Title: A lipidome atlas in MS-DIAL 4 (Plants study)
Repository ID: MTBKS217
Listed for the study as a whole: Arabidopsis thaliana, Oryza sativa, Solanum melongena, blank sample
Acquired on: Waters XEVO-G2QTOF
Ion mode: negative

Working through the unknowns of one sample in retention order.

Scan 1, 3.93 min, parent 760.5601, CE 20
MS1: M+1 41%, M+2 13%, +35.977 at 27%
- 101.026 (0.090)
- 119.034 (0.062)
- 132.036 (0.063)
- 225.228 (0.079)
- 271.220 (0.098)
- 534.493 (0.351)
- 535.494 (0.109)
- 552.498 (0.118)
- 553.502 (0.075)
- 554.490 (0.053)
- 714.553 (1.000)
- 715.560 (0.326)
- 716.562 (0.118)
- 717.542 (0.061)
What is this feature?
The ion is C41H78NO11-. A better scan would help confirm this.
Fragment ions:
714.553 = C40H76NO9- (CH2O2 lost)
553.502 = C38H65O2-
552.498 = C34H66NO4-
534.493 = C34H64NO3-
119.034 = C4H7O4-
101.026 = C4H5O3-

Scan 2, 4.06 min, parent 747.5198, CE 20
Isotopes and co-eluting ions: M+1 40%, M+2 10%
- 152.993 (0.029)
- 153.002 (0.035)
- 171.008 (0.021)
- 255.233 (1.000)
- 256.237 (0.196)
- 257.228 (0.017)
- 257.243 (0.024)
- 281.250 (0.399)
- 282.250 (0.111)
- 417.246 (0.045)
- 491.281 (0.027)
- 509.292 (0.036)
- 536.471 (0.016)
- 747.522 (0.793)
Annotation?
Best ion formula, uncertain: C40H76O10P-.
Fragment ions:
747.522 = precursor
281.250 = C18H33O2-
255.233 = C16H31O2-

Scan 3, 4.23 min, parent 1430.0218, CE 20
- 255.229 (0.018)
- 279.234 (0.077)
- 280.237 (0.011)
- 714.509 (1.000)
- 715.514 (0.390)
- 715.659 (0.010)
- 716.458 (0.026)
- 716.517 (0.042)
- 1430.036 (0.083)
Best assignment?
The ion is C78H147N2O16P2-. Another ion of the same compound would help confirm this. Some main peaks are unassigned, so the spectrum may be mixed.

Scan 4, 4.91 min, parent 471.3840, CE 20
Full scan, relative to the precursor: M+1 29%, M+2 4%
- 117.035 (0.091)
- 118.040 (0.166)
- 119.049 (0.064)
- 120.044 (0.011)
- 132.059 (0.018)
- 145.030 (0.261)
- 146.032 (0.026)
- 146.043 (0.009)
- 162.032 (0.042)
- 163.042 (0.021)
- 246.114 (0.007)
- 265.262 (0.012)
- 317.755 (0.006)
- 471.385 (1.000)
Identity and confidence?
Likely docosyl 3-(4-hydroxyphenyl)prop-2-enoate, CCCCCCCCCCCCCCCCCCCCCCOC(=O)C=Cc1ccc(O)cc1 or a close isomer (C31H52O3, [M-H]-).
Structure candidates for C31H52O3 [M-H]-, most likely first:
docosyl 3-(4-hydroxyphenyl)prop-2-enoate, CCCCCCCCCCCCCCCCCCCCCCOC(=O)C=Cc1ccc(O)cc1 74%
none of these 26%
Fragment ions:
471.385 = precursor
145.030 = C9H5O2-
119.049 = C8H7O-
117.035 = C8H5O-

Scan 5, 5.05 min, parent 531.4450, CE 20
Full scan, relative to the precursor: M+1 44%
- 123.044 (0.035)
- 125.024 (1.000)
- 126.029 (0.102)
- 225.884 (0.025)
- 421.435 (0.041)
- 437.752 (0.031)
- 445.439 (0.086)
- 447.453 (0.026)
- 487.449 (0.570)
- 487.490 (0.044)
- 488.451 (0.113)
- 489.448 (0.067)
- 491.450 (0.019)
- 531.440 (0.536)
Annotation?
C34H59O4-; most likely C34H60O4 as [M-H]-. No structure assigned. A better scan would help confirm this.
Structure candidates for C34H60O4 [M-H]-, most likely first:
CCCCCCCCCCCCCCCCCCCCCCCCCCCC(=O)c1c(O)cc(O)cc1O (in silico) 11%
CCCCCCCCCCCCCCCCCCCCCCCCCCCC(=O)Oc1cc(O)cc(O)c1 (in silico) 6%
none of these 83%
Fragment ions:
531.440 = precursor
487.449 = C33H59O2- (CO2 lost)
445.439 = C31H57O- (C3H2O3 lost)
125.024 = C6H5O3-

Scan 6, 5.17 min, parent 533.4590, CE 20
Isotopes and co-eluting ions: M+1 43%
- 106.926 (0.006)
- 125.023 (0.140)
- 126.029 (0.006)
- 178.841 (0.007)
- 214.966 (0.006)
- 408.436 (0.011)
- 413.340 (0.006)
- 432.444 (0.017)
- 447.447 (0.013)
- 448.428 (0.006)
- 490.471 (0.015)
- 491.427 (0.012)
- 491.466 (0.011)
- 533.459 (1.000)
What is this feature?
C34H61O4-; most likely C34H62O4 as [M-H]-. No structure assigned. A better scan would help confirm this.
Fragment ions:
533.459 = precursor
125.023 = C6H5O3-

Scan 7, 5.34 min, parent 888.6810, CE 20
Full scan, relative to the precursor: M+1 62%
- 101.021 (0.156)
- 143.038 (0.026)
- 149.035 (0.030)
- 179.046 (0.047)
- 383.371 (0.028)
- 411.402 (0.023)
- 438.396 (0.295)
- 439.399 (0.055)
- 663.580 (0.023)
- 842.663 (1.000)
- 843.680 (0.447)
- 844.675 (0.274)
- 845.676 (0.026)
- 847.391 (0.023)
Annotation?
The ion is C49H94NO12-. A better scan would help confirm this.

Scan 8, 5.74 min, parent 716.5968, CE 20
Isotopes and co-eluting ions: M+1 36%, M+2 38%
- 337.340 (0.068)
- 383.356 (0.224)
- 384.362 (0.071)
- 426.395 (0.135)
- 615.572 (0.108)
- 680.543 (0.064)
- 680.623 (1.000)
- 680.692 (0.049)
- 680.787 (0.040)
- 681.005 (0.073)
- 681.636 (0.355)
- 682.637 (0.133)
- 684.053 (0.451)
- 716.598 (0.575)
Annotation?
C42H83ClNO5-; most likely C42H83NO5 as [M+Cl]-. No structure assigned. A better scan would help confirm this.
Fragment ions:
716.598 = precursor
680.623 = C42H82NO5- (HCl lost)
615.572 = C41H75O3- (CH8ClNO2 lost)
426.395 = C26H52NO3-
384.362 = C27H46N-

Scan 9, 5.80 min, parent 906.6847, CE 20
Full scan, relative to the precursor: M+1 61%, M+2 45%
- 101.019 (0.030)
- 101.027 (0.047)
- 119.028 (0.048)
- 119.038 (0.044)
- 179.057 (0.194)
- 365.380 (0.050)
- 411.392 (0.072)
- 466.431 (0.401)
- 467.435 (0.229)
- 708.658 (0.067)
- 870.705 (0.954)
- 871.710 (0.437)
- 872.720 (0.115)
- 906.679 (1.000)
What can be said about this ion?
Tentatively the lipid HexCer 44:1;O4 (C50H97NO10, [M+Cl]-). A better scan would help confirm this.
Fragment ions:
906.679 = precursor
870.705 = C50H96NO10- (HCl lost)
365.380 = C25H49O-
179.057 = C6H11O6-
119.028 = C5H8ClO-

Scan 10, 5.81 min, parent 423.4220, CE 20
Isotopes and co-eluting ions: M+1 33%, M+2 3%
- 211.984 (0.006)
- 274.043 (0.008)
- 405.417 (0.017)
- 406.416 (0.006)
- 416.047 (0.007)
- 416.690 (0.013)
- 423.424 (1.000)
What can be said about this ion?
Best ion formula, uncertain: C28H55O2-.

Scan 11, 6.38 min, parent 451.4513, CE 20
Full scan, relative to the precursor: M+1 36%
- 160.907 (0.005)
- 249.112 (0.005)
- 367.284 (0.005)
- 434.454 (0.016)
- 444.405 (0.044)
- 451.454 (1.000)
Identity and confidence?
Best ion formula, uncertain: C30H59O2-. A better scan would help confirm this.

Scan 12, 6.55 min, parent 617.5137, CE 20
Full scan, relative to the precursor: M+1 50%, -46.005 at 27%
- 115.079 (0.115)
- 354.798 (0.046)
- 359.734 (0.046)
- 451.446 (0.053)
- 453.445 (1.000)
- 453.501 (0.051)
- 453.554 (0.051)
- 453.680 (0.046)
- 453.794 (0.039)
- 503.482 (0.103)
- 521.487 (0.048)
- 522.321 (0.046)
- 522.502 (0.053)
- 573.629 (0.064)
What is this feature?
Best ion formula, uncertain: C39H69O5-. A better scan would help confirm this.
Fragment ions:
503.482 = C34H63O2- (C5H6O3 lost)
453.501 = C31H65O- (C8H4O4 lost)
453.445 = C33H57- (C6H12O5 lost)

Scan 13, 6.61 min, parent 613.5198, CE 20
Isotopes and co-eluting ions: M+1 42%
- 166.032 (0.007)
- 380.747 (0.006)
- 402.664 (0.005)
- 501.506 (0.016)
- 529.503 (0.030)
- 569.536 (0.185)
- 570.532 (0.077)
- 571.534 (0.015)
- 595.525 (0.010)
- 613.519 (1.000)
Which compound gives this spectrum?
The ion is C40H69O4-. A better scan would help confirm this.

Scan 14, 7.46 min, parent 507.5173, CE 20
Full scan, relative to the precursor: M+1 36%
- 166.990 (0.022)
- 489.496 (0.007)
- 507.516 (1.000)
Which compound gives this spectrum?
Best ion formula, uncertain: C34H67O2-. A better scan would help confirm this.
